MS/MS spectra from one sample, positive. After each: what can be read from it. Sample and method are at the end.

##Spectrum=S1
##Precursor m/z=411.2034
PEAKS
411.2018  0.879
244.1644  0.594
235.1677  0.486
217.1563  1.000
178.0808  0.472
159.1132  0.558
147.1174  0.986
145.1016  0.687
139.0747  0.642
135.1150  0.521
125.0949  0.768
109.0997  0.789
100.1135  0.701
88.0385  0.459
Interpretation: Fragments with one fitting formula: 147.1174 C11H15+, 145.1016 C11H13+, 88.0385 C3H6NO2+. No formula scored well. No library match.

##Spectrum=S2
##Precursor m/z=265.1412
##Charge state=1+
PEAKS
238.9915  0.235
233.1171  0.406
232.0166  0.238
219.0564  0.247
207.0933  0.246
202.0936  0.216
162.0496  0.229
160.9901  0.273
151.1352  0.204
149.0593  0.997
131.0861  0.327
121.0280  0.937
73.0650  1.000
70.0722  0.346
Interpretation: No formula scored well. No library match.

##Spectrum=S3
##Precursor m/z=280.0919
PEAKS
222.1457  0.117
221.0171  0.995 [C5H11NaO6P+ (piece *CCOP(=O)([O-])OCC(O)CO)]
188.1131  0.181
186.9981  0.208
165.0019  0.146
163.0390  0.135
149.9964  0.125
121.0999  0.184
117.0712  0.163
104.1064  0.939 [C5H14NO+ choline]
101.0416  0.126
99.0431  0.139 [C5H7O2+]
86.0962  1.000 [C5H12N+]
67.0551  0.225 [C5H7+]
Interpretation: Likely Glycero-3-phosphocholine, C[N+](C)(C)CCOP(=O)([O-])OCC(O)CO (C8H20NO6P, [M+Na]+). (p = 0.78).
Structure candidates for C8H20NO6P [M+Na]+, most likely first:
  Glycero-3-phosphocholine, C[N+](C)(C)CCOP(=O)([O-])OCC(O)CO 0.78
  beta-glycerylphosphocholine, C[N+](C)(C)CCOP(=O)([O-])OC(CO)CO 0.05
  none of these 0.17

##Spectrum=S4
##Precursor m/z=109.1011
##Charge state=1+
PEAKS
93.0328  0.165
92.0490  0.170
80.9280  0.146
79.0546  0.468 [C6H7+ (C2H6 lost)]
78.9840  0.162
69.0685  0.259 [C5H9+ (C3H4 lost)]
69.0348  0.133
68.9811  0.127
67.0548  1.000 [C5H7+ (C3H6 lost)]
66.0476  0.297
65.0376  0.401 [C5H5+ (C3H8 lost)]
62.9811  0.220
43.0538  0.147 [C3H7+ (C5H6 lost)]
41.0384  0.156 [C3H5+ (C5H8 lost)]
Interpretation: Tentative composition C8H13+. Possibly formed in the source. (p = 0.74).

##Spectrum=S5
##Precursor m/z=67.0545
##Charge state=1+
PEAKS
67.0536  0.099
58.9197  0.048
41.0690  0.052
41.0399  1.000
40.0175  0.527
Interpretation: Tentative composition C5H7+. Possibly formed in the source.

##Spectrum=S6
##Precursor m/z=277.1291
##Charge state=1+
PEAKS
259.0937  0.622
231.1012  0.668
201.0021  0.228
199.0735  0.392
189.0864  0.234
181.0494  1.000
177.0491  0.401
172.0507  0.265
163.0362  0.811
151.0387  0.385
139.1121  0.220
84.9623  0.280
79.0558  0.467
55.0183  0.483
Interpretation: Fragments with one fitting formula: 139.1121 C9H15O+, 55.0183 C3H3O+. Tentative formulas, best first: C13H17N4O3+ (score 0.25, explains 69%). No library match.

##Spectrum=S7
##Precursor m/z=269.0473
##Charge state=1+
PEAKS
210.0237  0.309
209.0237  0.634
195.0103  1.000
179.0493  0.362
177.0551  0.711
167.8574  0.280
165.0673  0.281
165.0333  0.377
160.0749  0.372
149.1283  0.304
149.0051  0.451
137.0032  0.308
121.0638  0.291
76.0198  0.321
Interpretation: No formula scored well. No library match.

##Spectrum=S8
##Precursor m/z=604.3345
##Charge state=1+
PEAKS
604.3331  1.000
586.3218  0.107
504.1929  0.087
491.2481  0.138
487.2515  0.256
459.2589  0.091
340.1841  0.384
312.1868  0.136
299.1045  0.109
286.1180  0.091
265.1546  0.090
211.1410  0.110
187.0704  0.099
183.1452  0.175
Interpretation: Losses from the precursor: H2O to 586.3218. No formula scored well. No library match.

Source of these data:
Species: Homo sapiens
Instrument: 6545 Q-TOF LC/MS
Study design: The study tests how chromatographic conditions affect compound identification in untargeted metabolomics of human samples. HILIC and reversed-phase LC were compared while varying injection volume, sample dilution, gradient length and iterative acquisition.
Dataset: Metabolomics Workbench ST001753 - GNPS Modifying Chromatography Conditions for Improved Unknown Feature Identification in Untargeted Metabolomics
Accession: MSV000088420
